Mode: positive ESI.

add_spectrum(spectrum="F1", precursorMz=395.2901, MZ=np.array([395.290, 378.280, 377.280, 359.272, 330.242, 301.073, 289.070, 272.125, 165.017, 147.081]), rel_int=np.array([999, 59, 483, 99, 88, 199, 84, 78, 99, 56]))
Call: Likely formula C22H38N2O4 ([M+H]+, ion C22H39N2O4+). Confidence 0.72. Observed at 4.9 min.
Annotated peaks: 165.017 C8H5O4+; 330.242 C21H32NO2+ (CH7NO2 lost); 377.280 C22H37N2O3+ (H2O lost)

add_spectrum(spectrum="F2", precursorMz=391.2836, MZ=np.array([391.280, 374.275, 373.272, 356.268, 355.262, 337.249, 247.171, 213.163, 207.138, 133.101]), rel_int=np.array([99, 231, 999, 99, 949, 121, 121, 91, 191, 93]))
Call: [M+H-H2O]+ of C24H40O5; a weak lead is cholic acid, CC(CCC(=O)O)C1CCC2C3C(O)CC4CC(O)CCC4(C)C3CC(O)C12C or something close to it. Likely class: Steroids and steroid derivatives. Confidence 0.59. Observed at 4.8 min.
Chance of each structure: 3beta-Hydroxy-11-oxo-5beta-cholan-24-oic Acid, CC(CCC(=O)O)C1CCC2C3CCC4CC(O)CCC4(C)C3C(=O)CC12C as [M+H]+, p=0.06; cholic acid, CC(CCC(=O)O)C1CCC2C3C(O)CC4CC(O)CCC4(C)C3CC(O)C12C as [M+H-H2O]+, p=0.04; 3a,7k-chenodeoxy-cholic-acid, CC(CCC(=O)O)C1CCC2C3C(=O)CC4CC(O)CCC4(C)C3CCC12C as [M+H]+, p=0.04; something else, p=0.86
Annotated peaks: 133.101 C10H13+; 213.163 C16H21+ (C8H18O4 lost); 355.262 C24H35O2+ (2 H2O lost); 373.272 C24H37O3+ (H2O lost); 391.280 C24H39O4+ precursor

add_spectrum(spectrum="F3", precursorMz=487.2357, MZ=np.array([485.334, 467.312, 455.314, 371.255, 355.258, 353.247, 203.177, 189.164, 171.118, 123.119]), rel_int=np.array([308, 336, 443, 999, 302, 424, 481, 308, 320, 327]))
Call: Ion formula probably C24H39O8S+. This scan alone may not settle the call. Some main peaks are unassigned, so the spectrum may be mixed. Observed at 4.7 min.

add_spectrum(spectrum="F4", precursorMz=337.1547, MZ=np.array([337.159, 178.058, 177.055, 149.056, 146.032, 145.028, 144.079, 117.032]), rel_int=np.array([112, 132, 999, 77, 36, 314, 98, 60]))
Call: Ion formula probably C20H21N2O3+. This scan alone may not settle the call. Observed at 4.8 min.

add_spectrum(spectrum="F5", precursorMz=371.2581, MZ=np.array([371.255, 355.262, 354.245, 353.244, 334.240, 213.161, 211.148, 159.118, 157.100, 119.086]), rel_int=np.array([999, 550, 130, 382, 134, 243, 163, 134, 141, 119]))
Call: Composition C24H35O3+; not identified further. Observed at 4.7 min.

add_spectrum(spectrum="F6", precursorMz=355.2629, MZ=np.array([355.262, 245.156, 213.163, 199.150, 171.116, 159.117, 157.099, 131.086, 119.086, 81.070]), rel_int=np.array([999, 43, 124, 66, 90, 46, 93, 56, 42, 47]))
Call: Composition C24H35O2+; not identified further. May be an in-source fragment. Observed at 4.8 min.

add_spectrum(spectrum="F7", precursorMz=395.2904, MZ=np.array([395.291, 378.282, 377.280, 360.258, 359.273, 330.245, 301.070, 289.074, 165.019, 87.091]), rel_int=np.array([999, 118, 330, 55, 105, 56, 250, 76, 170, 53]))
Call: Composition C22H39N2O4+; not identified further. This scan alone may not settle the call. Observed at 4.9 min.

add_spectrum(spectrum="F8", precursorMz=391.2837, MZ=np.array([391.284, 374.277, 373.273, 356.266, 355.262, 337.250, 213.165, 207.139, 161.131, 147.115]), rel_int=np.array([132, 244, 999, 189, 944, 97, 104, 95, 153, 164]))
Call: [M+H-H2O]+ of C24H40O5; a weak lead is cholic acid, CC(CCC(=O)O)C1CCC2C3C(O)CC4CC(O)CCC4(C)C3CC(O)C12C or something close to it. Confidence 0.59. Observed at 4.8 min.
Chance of each structure: 3beta-Hydroxy-11-oxo-5beta-cholan-24-oic Acid, CC(CCC(=O)O)C1CCC2C3CCC4CC(O)CCC4(C)C3C(=O)CC12C as [M+H]+, p=0.06; cholic acid, CC(CCC(=O)O)C1CCC2C3C(O)CC4CC(O)CCC4(C)C3CC(O)C12C as [M+H-H2O]+, p=0.04; 3a,7k-chenodeoxy-cholic-acid, CC(CCC(=O)O)C1CCC2C3C(=O)CC4CC(O)CCC4(C)C3CCC12C as [M+H]+, p=0.04; something else, p=0.86
Annotated peaks: 161.131 C12H17+; 355.262 C24H35O2+ (2 H2O lost); 373.273 C24H37O3+ (H2O lost); 391.284 C24H39O4+ precursor

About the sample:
Species: Mus musculus
Mass spectrometer: maXis
Title: CalTech murine model autism study
Accession: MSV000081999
